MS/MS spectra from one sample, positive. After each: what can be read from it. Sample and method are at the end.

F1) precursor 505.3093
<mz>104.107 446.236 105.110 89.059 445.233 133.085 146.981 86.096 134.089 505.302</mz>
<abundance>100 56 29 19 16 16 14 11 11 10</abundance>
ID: Losses from the precursor: C3H9N to 446.236. By mass alone: 133.085 C6H13O3+, 104.107 C5H14NO+, 89.059 C4H9O2+, 86.096 C5H12N+. Observed at 15.4 min.

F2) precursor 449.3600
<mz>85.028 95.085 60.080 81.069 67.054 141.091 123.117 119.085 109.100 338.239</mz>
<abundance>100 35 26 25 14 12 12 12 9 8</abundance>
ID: Likely formula C26H50O4 ([M+Na]+, ion C26H50NaO4+). This ion alone may not settle the call. Observed at 15.0 min.

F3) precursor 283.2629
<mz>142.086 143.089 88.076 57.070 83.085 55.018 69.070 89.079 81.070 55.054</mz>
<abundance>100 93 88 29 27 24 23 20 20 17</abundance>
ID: Ion formula probably C18H35O2+. The call may need more than this one scan. Much of the strong signal is not assigned to this ion. Observed at 15.4 min.

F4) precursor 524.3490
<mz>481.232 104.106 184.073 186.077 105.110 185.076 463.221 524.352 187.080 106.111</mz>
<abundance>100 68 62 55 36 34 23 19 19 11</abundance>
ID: By mass alone: 104.106 C5H14NO+. Observed at 15.2 min.

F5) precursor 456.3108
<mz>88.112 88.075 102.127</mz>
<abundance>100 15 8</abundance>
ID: Tentative formulas, best first: C28H42NO4+ (score 0.82, explains 77%). Top candidate: [M+H]+ of C28H41NO4. By mass alone: 102.127 C6H16N+, 88.112 C5H14N+, 88.075 C4H10NO+. Observed at 14.4 min.

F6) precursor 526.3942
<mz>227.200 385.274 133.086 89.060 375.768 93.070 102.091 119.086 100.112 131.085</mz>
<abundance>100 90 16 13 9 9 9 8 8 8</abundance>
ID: Ion formula probably C26H56NO9+. The call may need more than this one scan. Observed at 14.9 min.

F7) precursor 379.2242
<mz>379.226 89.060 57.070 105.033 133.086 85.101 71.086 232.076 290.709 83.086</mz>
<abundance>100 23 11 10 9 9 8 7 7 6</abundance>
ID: Tentative formulas, best first: C18H36O6P+ (score 0.48, explains 72%). By mass alone: 133.086 C6H13O3+, 89.060 C4H9O2+, 85.101 C6H13+, 71.086 C5H11+, 57.070 C4H9+. Observed at 14.4 min.

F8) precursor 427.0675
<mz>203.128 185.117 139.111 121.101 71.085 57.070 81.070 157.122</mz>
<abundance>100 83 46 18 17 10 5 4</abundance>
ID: By mass alone: 139.111 C9H15O+, 121.101 C9H13+, 81.070 C6H9+, 71.085 C5H11+, 57.070 C4H9+. Observed at 14.6 min.

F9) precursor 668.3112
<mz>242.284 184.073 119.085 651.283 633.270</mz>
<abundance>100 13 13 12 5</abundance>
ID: Losses from the precursor: NH3 to 651.283. By mass alone: 119.085 C9H11+. Observed at 15.4 min.

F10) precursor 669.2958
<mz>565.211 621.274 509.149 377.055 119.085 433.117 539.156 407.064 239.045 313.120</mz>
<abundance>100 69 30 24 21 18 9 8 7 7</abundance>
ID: By mass alone: 119.085 C9H11+. Observed at 15.1 min.

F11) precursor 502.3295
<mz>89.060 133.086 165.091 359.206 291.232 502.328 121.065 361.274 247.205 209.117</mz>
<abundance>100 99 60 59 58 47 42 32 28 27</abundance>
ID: A weak lead: LPC 18:2, C26H50NO7P, [M+H-H2O]+. This ion alone may not settle the call. Observed at 15.2 min.

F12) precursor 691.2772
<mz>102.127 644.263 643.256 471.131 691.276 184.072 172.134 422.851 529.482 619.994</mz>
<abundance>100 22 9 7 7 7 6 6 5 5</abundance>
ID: Tentative formulas, best first: C26H47N2O19+ (score 0.14, explains 68%). By mass alone: 102.127 C6H16N+. Observed at 15.1 min.

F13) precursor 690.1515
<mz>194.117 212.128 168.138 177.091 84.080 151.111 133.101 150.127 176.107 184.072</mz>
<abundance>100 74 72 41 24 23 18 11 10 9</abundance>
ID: Tentative formulas, best first: C27H32NO20+ (score 0.89, explains 87%). By mass alone: 168.138 C10H18NO+, 151.111 C10H15O+, 150.127 C10H16N+, 133.101 C10H13+, 84.080 C5H10N+. Observed at 15.5 min.

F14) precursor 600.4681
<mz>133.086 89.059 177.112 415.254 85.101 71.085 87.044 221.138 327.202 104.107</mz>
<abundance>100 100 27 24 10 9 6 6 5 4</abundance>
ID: [M+NH4]+ of C30H62O10; probably Polidocanol, CCCCCCCCCCCCOCCOCCOCCOCCOCCOCCOCCOCCOCCO or a near isomer. Observed at 15.0 min.
Candidates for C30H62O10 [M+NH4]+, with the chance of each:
  Polidocanol, CCCCCCCCCCCCOCCOCCOCCOCCOCCOCCOCCOCCOCCO 0.71
  none of these 0.29

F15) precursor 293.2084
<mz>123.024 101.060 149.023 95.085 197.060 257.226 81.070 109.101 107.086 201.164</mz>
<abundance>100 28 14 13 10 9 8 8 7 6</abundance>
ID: By mass alone: 109.101 C8H13+, 101.060 C5H9O2+, 95.085 C7H11+, 81.070 C6H9+. Observed at 15.1 min.

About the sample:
Organism: Homo sapiens
MS platform: Orbitrap Eclipse
Material: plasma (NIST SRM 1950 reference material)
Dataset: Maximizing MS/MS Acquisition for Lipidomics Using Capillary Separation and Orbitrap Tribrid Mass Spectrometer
